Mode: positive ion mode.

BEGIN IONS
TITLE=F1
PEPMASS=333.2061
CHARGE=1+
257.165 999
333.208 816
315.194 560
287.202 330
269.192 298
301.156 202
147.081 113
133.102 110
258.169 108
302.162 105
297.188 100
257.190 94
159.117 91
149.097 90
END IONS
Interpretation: Ion C20H29O4+, likely [M+H]+ of C20H28O4; structure open. Elutes at 3.9 min.

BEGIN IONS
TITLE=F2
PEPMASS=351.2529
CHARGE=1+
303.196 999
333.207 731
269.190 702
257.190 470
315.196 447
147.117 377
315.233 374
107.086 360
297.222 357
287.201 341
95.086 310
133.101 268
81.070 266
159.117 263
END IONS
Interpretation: Tentative composition C21H35O4+. Elutes at 4.0 min.
Candidates for C21H34O4 [M+H]+, with the chance of each: 3alpha,20alpha,21-Trihydroxy-5beta-pregnane-11-one, CC12CC(=O)C3C(CCC4CC(O)CCC43C)C1CCC2C(O)CO: 13%; Pregnanetriolone, CC(O)C1(O)CCC2C3CCC4CC(O)CCC4(C)C3C(=O)CC21C: 6%; other: 81%
Peak formulas, by exact mass: 81.070 C6H9+; 95.086 C7H11+; 107.086 C8H11+; 133.101 C10H13+; 147.117 C11H15+; 159.117 C12H15+; 257.190 C18H25O+ loss of C3H10O3; 269.190 C19H25O+ loss of C2H10O3; 287.201 C19H27O2+ loss of C2H8O2; 297.222 C21H29O+ loss of 3 H2O; 303.196 C19H27O3+ loss of C2H8O; 315.233 C21H31O2+ loss of 2 H2O

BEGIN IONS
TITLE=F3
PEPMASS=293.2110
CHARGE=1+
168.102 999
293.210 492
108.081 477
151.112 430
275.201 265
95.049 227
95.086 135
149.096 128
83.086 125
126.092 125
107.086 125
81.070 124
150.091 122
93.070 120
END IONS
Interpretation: The ion is C18H29O3+. Elutes at 4.0 min.
Peak formulas, by exact mass: 81.070 C6H9+; 83.086 C6H11+; 93.070 C7H9+; 95.049 C6H7O+; 95.086 C7H11+; 107.086 C8H11+; 149.096 C10H13O+; 151.112 C10H15O+; 275.201 C18H27O2+ loss of H2O; 293.210 precursor

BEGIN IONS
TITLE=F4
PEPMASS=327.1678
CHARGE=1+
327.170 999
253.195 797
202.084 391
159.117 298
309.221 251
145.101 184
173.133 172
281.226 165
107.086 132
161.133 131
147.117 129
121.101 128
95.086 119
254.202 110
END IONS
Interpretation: Tentative composition C17H24N2NaO3+. A better scan would help confirm this. Elutes at 3.9 min.
Peak formulas, by exact mass: 95.086 C7H11+; 107.086 C8H11+; 121.101 C9H13+; 145.101 C11H13+; 147.117 C11H15+; 159.117 C12H15+; 161.133 C12H17+; 173.133 C13H17+; 202.084 C10H13NNaO2+; 327.170 precursor

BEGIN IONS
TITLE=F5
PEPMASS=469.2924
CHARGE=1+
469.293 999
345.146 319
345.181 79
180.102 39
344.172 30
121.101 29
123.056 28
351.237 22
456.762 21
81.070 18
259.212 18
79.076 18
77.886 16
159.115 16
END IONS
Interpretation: The ion is C27H42NaO5+. This ion alone may not settle the call. Elutes at 3.8 min.

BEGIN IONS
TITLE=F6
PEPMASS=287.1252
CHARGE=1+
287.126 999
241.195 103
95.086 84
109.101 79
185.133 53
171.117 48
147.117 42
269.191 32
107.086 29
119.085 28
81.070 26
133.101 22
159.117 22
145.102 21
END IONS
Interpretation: Ion C15H20NaO4+, likely [M+Na]+ of C15H20O4; structure open. Elutes at 4.0 min.
Peak formulas, by exact mass: 81.070 C6H9+; 95.086 C7H11+; 107.086 C8H11+; 109.101 C8H13+; 119.085 C9H11+; 133.101 C10H13+; 145.102 C11H13+; 147.117 C11H15+; 159.117 C12H15+; 171.117 C13H15+; 185.133 C14H17+; 287.126 precursor

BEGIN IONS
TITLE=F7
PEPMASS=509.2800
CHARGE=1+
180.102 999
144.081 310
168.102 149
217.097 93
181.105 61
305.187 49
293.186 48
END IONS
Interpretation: Low-mass fragments fit 144.081 C10H10N+. Ranked ion formulas (unconfirmed): C33H37N2O3+ 0.41; C25H41N4O5S+ 0.10. Elutes at 3.9 min.

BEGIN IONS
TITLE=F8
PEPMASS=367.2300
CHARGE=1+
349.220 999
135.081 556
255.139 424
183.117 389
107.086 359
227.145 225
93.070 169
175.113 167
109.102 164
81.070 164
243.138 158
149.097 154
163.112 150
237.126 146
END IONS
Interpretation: Losses from the precursor: H2O to 349.220. Low-mass fragments fit 149.097 C10H13O+, 135.081 C9H11O+, 109.102 C8H13+, 107.086 C8H11+, 93.070 C7H9+, 81.070 C6H9+. Elutes at 4.0 min.

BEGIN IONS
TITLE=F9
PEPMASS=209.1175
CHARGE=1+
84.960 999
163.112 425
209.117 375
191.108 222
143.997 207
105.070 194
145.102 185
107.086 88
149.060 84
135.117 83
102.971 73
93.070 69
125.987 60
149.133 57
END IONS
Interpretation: The ion is C12H17O3+. A better scan would help confirm this. Elutes at 3.8 min.

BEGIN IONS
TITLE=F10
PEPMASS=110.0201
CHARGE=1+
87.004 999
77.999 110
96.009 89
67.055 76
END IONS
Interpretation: Likely magnesium adduct ion: MgC2H4N3O+. A better scan would help confirm this. Elutes at 4.0 min.

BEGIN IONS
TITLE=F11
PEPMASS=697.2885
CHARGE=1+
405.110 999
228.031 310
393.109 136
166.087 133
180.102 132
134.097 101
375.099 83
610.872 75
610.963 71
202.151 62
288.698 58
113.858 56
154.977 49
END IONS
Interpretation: Low-mass fragments fit 166.087 C9H12NO2+, 134.097 C9H12N+. Elutes at 4.0 min.

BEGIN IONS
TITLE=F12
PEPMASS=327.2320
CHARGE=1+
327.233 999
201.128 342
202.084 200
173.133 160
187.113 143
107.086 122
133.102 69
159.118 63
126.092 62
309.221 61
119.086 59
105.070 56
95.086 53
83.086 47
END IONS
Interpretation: Losses from the precursor: H2O to 309.221. Low-mass fragments fit 173.133 C13H17+, 159.118 C12H15+, 133.102 C10H13+, 126.092 C7H12NO+, 119.086 C9H11+, 107.086 C8H11+, 105.070 C8H9+, 95.086 C7H11+, 83.086 C6H11+. Elutes at 3.8 min.

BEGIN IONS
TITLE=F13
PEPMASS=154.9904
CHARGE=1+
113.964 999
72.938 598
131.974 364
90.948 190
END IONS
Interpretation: Likely inorganic or metal-containing ion. Elutes at 3.9 min.

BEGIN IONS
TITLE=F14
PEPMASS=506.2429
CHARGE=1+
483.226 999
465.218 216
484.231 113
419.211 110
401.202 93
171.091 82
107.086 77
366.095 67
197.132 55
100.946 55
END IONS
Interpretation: Low-mass fragments fit 171.091 C11H11N2+, 107.086 C8H11+. Elutes at 4.0 min.

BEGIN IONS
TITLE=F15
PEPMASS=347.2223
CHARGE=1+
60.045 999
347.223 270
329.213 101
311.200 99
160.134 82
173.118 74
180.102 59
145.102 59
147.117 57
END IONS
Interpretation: Tentative composition C21H31O4+. A better scan would help confirm this. Much of the strong signal is not assigned to this ion. Elutes at 3.8 min.

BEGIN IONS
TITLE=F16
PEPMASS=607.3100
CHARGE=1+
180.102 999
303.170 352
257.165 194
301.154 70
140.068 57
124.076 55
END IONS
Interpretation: Ion C33H43N4O7+, likely [M+H]+ of C33H42N4O7; structure open. Elutes at 3.9 min.
Peak formulas, by exact mass: 124.076 C7H10NO+; 180.102 C10H14NO2+; 257.165 C16H21N2O+; 301.154 C17H21N2O3+; 303.170 C17H23N2O3+

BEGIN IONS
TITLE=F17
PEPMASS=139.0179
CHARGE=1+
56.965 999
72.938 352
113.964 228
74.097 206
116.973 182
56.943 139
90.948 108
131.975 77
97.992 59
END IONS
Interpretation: Likely inorganic or metal-containing ion. Elutes at 3.9 min.

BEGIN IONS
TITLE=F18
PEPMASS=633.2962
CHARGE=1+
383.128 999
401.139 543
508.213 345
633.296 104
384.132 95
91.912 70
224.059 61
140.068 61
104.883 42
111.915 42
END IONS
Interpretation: Ranked ion formulas (unconfirmed): C39H41N2O6+ 0.14. Elutes at 3.9 min.

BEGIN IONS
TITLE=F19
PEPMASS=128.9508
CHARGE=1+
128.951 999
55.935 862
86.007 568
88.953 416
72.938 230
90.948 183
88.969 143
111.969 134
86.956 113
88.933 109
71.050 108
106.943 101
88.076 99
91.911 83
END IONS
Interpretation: Likely inorganic or metal-containing ion. Elutes at 3.8 min.

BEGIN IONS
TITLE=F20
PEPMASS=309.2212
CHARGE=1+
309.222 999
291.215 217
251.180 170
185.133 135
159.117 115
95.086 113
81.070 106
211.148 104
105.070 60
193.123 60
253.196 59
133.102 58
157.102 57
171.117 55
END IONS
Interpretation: Tentative composition C22H29O+. Elutes at 4.0 min.
Peak formulas, by exact mass: 81.070 C6H9+; 95.086 C7H11+; 105.070 C8H9+; 133.102 C10H13+; 157.102 C12H13+; 159.117 C12H15+; 171.117 C13H15+; 185.133 C14H17+; 211.148 C16H19+ loss of C6H10O; 251.180 C19H23+ loss of C3H6O; 253.196 C19H25+ loss of C3H4O; 309.222 precursor

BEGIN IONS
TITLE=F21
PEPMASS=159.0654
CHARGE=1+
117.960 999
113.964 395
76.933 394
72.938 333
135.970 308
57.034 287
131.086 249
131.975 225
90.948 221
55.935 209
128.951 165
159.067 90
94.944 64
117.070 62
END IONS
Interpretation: Tentative composition C7H11O4+. A better scan would help confirm this. Much of the strong signal is not assigned to this ion. Elutes at 3.9 min.

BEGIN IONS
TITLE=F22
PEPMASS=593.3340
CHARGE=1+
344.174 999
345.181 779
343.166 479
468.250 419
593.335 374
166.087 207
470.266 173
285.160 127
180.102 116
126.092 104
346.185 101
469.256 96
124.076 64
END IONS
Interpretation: Tentatively Urobilinogen, CCC1=C(C)C(Cc2[nH]c(Cc3[nH]c(CC4NC(=O)C(C)=C4CC)c(C)c3CCC(=O)O)c(CCC(=O)O)c2C)NC1=O (C33H44N4O6, [M+H]+). Class: Tetrapyrroles and derivatives. Elutes at 3.8 min.
Candidates for C33H44N4O6 [M+H]+, with the chance of each: Urobilinogen, CCC1=C(C)C(Cc2[nH]c(Cc3[nH]c(CC4NC(=O)C(C)=C4CC)c(C)c3CCC(=O)O)c(CCC(=O)O)c2C)NC1=O: 52%; other: 48%
Peak formulas, by exact mass: 124.076 C7H10NO+; 126.092 C7H12NO+; 166.087 C9H12NO2+; 180.102 C10H14NO2+; 285.160 C17H21N2O2+; 343.166 C19H23N2O4+; 344.174 C19H24N2O4+•; 345.181 C19H25N2O4+; 468.250 C26H34N3O5+; 470.266 C26H36N3O5+; 593.335 precursor

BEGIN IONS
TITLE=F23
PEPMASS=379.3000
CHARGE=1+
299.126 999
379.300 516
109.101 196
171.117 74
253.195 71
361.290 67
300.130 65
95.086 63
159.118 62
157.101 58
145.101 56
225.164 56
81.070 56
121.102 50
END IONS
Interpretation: The ion is C27H39O+. Much of the strong signal is not assigned to this ion. Elutes at 4.0 min.

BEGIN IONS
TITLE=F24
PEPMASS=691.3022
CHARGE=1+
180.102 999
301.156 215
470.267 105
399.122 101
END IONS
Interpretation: Ranked ion formulas (unconfirmed): C29H47N4O15+ 0.10. Elutes at 3.8 min.

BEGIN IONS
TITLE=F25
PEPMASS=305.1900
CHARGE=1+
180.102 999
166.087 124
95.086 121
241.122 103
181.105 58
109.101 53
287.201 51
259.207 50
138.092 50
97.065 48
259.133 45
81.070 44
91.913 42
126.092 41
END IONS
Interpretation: Low-mass fragments fit 109.101 C8H13+, 95.086 C7H11+. Elutes at 3.8 min.

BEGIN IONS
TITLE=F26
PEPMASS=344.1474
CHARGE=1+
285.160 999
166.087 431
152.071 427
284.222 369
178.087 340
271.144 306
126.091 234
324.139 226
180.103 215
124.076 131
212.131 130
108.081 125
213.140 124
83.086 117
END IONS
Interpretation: Low-mass fragments fit 152.071 C8H10NO2+, 124.076 C7H10NO+, 108.081 C7H10N+, 83.086 C6H11+. Elutes at 3.9 min.

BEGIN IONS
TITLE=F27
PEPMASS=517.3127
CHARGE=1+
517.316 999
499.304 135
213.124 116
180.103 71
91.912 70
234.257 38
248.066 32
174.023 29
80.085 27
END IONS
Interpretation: Tentative composition C28H46NaO7+. A better scan would help confirm this. Elutes at 3.9 min.

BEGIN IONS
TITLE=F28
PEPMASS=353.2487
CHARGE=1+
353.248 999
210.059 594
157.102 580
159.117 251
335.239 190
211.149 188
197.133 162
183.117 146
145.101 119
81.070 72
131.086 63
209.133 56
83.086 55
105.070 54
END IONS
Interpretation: The ion is C24H33O2+. Class: Steroids and steroid derivatives. Elutes at 3.9 min.
Peak formulas, by exact mass: 81.070 C6H9+; 83.086 C6H11+; 105.070 C8H9+; 131.086 C10H11+; 145.101 C11H13+; 157.102 C12H13+; 159.117 C12H15+; 183.117 C14H15+; 197.133 C15H17+; 209.133 C16H17+; 211.149 C16H19+; 335.239 C24H31O+ loss of H2O; 353.248 precursor

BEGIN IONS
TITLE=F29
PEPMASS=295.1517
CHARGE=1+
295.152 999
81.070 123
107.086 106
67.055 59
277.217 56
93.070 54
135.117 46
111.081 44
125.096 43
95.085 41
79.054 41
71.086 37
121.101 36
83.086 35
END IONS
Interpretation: Tentative composition C14H24NaO5+. Elutes at 3.8 min.
Peak formulas, by exact mass: 67.055 C5H7+; 71.086 C5H11+; 79.054 C6H7+; 81.070 C6H9+; 83.086 C6H11+; 93.070 C7H9+; 95.085 C7H11+; 107.086 C8H11+; 111.081 C7H11O+; 121.101 C9H13+; 125.096 C8H13O+; 135.117 C10H15+; 295.152 precursor

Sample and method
Organism or sample type: Rattus norvegicus
Acquired on: Q Exactive
Preparation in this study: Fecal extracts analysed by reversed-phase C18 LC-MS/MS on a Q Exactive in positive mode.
Sample metadata: treatment: prebiotic diet; material: feces; setting: chronic disruption of rhythms
Study: ONR Primary - Rat - fecal
Keywords: ONR, Stool, metabolomics, sleep, GNPS
MassIVE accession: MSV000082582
